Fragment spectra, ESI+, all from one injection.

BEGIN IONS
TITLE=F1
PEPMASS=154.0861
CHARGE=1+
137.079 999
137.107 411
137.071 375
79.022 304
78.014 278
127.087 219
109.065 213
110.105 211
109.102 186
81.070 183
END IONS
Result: Tentative composition C8H12NO2+. Much of the strong signal is not assigned to this ion. RT 82 s.

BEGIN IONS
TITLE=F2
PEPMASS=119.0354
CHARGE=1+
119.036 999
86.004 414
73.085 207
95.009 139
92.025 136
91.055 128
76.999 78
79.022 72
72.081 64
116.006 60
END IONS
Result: Tentative composition C5H3N4+. This ion alone may not settle the call. RT 87 s.

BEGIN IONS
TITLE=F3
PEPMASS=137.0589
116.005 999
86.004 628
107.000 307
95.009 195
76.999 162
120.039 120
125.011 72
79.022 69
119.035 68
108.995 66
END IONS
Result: Formula: undetermined. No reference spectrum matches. RT 87 s.

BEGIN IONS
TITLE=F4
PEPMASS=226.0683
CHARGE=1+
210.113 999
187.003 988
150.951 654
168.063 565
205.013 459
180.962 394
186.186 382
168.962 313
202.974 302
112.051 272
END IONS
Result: Tentative composition C8H13NNaO5+. This ion alone may not settle the call. Much of the strong signal is not assigned to this ion. RT 87 s.

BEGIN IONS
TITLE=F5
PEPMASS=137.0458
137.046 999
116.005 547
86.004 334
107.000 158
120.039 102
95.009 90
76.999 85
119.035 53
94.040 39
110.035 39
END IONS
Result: C5H5N4O+; most likely C5H4N4O as [M+H]+. No structure assigned. RT 88 s.

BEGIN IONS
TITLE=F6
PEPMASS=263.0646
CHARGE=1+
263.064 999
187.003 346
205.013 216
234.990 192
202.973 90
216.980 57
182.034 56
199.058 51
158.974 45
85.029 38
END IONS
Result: Small ions: 85.029 C4H5O2+. Formula: undetermined. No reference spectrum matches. RT 89 s.

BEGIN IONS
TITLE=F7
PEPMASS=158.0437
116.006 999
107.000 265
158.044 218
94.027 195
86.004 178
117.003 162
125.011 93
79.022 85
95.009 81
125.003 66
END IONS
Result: Tentative composition C5H5N5Na+. This ion alone may not settle the call. Much of the strong signal is not assigned to this ion. RT 90 s.

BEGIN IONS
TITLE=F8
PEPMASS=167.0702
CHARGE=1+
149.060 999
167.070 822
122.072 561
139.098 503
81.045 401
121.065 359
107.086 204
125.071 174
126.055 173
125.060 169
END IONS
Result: C9H11O3+; most likely C9H10O3 as [M+H]+. No structure assigned. RT 96 s.

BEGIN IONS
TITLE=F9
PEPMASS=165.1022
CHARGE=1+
149.071 999 C8H9N2O+ (loss of CH4)
149.060 838
107.061 584 C6H7N2+ (loss of C3H6O)
149.107 449
124.070 382
121.065 365 C8H9O+ (loss of CH4N2)
139.098 334
122.071 327
121.076 300 C7H9N2+ (loss of C2H4O)
81.045 298 C4H5N2+ (loss of C5H8O)
END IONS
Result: C9H13N2O+; most likely C9H12N2O as [M+H]+. No structure assigned. Estimated probability 0.84. RT 107 s.
Possible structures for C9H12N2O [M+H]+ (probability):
4-pyridin-4-ylmorpholine, c1cc(N2CCOCC2)ccn1: 8%
1-(6-propan-2-ylpyrimidin-4-yl)ethanone, CC(=O)c1cc(C(C)C)ncn1: 4%
none of these: 88%

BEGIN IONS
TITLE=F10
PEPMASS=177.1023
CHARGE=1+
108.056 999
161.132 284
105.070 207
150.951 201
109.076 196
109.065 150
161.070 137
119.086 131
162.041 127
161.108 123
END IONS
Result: Tentative composition C10H13N2O+. This ion alone may not settle the call. RT 112 s.

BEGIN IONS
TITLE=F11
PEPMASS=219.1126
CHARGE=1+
219.112 999 C12H15N2O2+ (precursor)
201.102 781 C12H13N2O+ (loss of H2O)
146.060 701 C9H8NO+ (loss of C3H7NO)
160.076 372 C10H10NO+ (loss of C2H5NO)
148.076 338 C9H10NO+ (loss of C3H5NO)
201.163 232
155.082 208 C7H11N2O2+ (loss of C5H4)
159.117 200
145.101 181 C11H13+ (loss of CH2N2O2)
130.065 177 C9H8N+ (loss of C3H7NO2)
END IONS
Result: Likely N-Acetylserotonin, CC(=O)NCCc1c[nH]c2ccc(O)cc12 or a close isomer (C12H14N2O2, [M+H]+). Estimated probability 0.80. RT 116 s.
Possible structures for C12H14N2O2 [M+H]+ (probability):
N-Acetylserotonin, CC(=O)NCCc1c[nH]c2ccc(O)cc12: 44%
2-(5-hydroxy-1H-indol-3-yl)-N,N-dimethylacetamide, CN(C)C(=O)Cc1c[nH]c2ccc(O)cc12: 3%
none of these: 53%

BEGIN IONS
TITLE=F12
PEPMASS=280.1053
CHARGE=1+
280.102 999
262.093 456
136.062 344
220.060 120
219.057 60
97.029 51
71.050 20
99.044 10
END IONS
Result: Small ions: 136.062 C5H6N5+, 97.029 C5H5O2+. Possible markers: 136.062 (protonated adenine). Formula: undetermined. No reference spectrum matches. RT 117 s.

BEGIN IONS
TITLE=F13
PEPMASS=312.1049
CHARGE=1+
312.105 999 C12H19NNaO7+ (precursor)
192.063 532 C8H11NNaO3+
136.062 424
280.104 218
143.031 154 C4H8NaO4+
162.052 143 C7H9NNaO2+
150.077 36 C5H12NO4+
294.118 18
150.053 16
70.066 14
END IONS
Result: Tentative composition C12H19NNaO7+. This ion alone may not settle the call. Estimated probability 0.53. RT 130 s.

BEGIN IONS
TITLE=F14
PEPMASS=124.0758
124.076 999 C7H10NO+ (precursor)
96.045 73 C5H6NO+ (loss of C2H4)
81.053 55
80.050 37 C5H6N+ (loss of C2H4O)
96.081 34 C6H10N+ (loss of CO)
97.048 22
109.052 15 C6H7NO+•
81.058 14
79.055 11 C6H7+ (loss of CH3NO)
112.039 10
END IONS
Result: C7H10NO+; most likely C7H9NO as [M+H]+. No structure assigned. Estimated probability 0.85. RT 131 s.

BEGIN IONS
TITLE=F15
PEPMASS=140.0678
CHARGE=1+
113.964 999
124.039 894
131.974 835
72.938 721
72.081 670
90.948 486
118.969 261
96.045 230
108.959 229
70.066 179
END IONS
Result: Small ions: 96.045 C5H6NO+. Formula: undetermined. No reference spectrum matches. RT 132 s.

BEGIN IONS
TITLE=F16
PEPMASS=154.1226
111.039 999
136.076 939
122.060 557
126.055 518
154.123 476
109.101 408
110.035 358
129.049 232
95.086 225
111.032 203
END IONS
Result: The ion is C9H16NO+. RT 136 s.

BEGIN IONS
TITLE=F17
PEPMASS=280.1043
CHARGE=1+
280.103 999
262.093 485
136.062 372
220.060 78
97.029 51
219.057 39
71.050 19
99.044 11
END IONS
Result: Losses from the precursor: H2O to 262.093. Ranked ion formulas (unconfirmed): C11H14N5O4+ 0.88. If right, neutral C11H13N5O4, [M+H]+. If C11H14N5O4+: main product ions: 262.093 C11H12N5O3+, 136.062 C5H6N5+, 97.029 C5H5O2+. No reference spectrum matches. RT 141 s.

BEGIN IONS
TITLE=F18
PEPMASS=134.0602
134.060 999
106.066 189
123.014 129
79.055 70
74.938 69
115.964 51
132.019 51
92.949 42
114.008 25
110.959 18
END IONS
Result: The ion is C8H8NO+. Possibly formed in the source. RT 142 s.

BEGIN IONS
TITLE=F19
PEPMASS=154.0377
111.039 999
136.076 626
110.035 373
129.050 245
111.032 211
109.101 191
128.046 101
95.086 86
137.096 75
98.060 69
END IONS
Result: Losses from the precursor: HNCO to 111.032. Small ions: 110.035 C4H4N3O+. Formula: undetermined. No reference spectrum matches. RT 144 s.

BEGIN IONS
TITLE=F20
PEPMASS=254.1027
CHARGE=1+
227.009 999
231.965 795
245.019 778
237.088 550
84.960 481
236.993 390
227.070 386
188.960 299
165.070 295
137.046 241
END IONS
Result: Small ions: 137.046 C5H5N4O+. Formula: undetermined. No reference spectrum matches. RT 144 s.

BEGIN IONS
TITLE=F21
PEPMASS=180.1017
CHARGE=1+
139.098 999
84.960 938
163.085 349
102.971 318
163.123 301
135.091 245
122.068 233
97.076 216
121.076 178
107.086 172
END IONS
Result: C10H14NO2+; most likely C10H13NO2 as [M+H]+. No structure assigned. Much of the strong signal is not assigned to this ion. RT 148 s.

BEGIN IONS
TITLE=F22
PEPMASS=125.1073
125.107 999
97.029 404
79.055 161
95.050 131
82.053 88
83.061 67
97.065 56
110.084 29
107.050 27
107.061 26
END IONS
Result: Tentative composition C7H13N2+. RT 149 s.

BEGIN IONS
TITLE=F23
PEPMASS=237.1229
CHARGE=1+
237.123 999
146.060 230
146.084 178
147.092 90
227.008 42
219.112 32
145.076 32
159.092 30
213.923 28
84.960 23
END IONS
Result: Losses from the precursor: H2O to 219.112, C3H9NO2 to 146.060. Ranked ion formulas (unconfirmed): C12H17N2O3+ 0.82. If right, neutral C12H16N2O3, [M+H]+. If C12H17N2O3+: main product ions: 159.092 C10H11N2+, 147.092 C9H11N2+, 146.060 C9H8NO+, 145.076 C9H9N2+. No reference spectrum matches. RT 154 s.

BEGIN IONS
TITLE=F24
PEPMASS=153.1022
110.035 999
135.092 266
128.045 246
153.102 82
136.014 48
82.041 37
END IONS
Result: C8H13N2O+; most likely C8H12N2O as [M+H]+. No structure assigned. RT 156 s.

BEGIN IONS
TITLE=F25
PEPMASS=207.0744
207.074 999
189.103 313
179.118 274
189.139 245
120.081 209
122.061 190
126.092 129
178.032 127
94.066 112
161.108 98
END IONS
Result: Tentative composition C8H12N2NaO3+. This ion alone may not settle the call. RT 161 s.

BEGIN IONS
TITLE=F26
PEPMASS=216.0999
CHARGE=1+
157.026 999 C8H6NaO2+ (loss of C3H9N)
198.066 289
216.101 224 C11H15NNaO2+ (precursor)
170.071 97
198.113 83
126.091 49 C7H12NO+ (loss of C4H3NaO)
117.074 48
116.071 31
128.071 28
170.096 27
END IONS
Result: C11H15NNaO2+; most likely C11H15NO2 as [M+Na]+. No structure assigned. This ion alone may not settle the call. Estimated probability 0.82. RT 170 s.

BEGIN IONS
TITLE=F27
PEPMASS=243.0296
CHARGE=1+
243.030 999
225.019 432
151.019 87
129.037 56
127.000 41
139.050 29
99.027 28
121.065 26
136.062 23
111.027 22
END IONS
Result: Losses from the precursor: H2O to 225.019. Small ions: 139.050 C6H7N2O2+, 136.062 C5H6N5+. Ranked ion formulas (unconfirmed): C8H12NaO5S+ 0.10. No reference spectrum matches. RT 175 s.

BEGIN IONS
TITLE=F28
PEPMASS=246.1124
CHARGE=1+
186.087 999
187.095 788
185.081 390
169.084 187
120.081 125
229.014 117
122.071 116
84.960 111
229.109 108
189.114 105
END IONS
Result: Tentative composition C14H16NO3+. Much of the strong signal is not assigned to this ion. RT 178 s.

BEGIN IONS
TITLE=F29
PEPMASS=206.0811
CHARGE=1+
150.055 999 C8H8NO2+ (loss of C3H4O)
184.956 759
190.085 584
119.086 411 C9H11+ (loss of C2HNO3)
166.946 336
189.962 335
140.070 307 C7H10NO2+ (loss of C4H2O)
121.065 296 C8H9O+ (loss of C3H3NO2)
149.108 239
162.092 230 C10H12NO+ (loss of CO2)
END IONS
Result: C11H12NO3+; most likely C11H11NO3 as [M+H]+. No structure assigned. Estimated probability 0.83. RT 182 s.
Possible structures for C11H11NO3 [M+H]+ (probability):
Acuminatopyrone, COc1cc(=O)oc2ncc(C)c(C)c12: 18%
none of these: 82%

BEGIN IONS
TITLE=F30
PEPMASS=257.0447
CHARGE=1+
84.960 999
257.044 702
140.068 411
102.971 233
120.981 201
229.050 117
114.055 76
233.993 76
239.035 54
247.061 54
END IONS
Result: Losses from the precursor: CO to 229.050. Small ions: 114.055 C5H8NO2+. Formula: undetermined. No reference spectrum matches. RT 184 s.

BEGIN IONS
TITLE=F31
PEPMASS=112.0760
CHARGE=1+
112.076 999 C6H10NO+ (precursor)
95.050 136 C6H7O+ (loss of NH3)
94.066 134 C6H8N+ (loss of H2O)
84.081 62 C5H10N+ (loss of CO)
70.066 40 C4H8N+ (loss of C2H2O)
84.045 22 C4H6NO+ (loss of C2H4)
83.037 20
94.029 15
97.053 7
70.942 7
END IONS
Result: C6H10NO+; most likely C6H9NO as [M+H]+. No structure assigned. Estimated probability 0.89. RT 185 s.
Possible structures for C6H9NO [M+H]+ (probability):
5-Imino-2-methyl-1-cyclopenten-1-ol, CC1=C(O)C(=N)CC1: 6%
3-methyl-3,4-dihydro-1H-pyridin-2-one, CC1CC=CNC1=O: 4%
3-amino-2-methylcyclopent-2-en-1-one, CC1=C(N)CCC1=O: 3%
none of these: 87%

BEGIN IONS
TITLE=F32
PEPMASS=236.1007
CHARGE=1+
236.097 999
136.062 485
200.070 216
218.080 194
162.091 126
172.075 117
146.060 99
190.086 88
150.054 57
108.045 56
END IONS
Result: Small ions: 108.045 C6H6NO+. Formula: undetermined. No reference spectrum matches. RT 187 s.

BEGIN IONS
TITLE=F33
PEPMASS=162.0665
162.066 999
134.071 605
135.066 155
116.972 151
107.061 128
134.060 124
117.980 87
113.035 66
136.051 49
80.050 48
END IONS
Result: Losses from the precursor: CO to 134.071. Ranked ion formulas (unconfirmed): C8H8N3O+ 0.65. If C8H8N3O+: peaks explained: 136.051 C6H6N3O+, 134.071 C7H8N3+, 107.061 C6H7N2+, 80.050 C5H6N+. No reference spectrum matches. RT 188 s.

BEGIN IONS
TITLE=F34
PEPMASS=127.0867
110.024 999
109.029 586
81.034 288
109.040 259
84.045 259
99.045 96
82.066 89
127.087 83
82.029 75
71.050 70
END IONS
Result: The ion is C6H11N2O+. Possibly formed in the source. RT 189 s.

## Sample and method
Acquired on: Q Exactive
Study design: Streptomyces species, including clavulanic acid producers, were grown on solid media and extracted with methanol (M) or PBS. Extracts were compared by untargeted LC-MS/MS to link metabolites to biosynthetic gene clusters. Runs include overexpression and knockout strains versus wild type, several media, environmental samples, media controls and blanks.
Run type: medium control
Extract: methanol
Medium: YMS
Data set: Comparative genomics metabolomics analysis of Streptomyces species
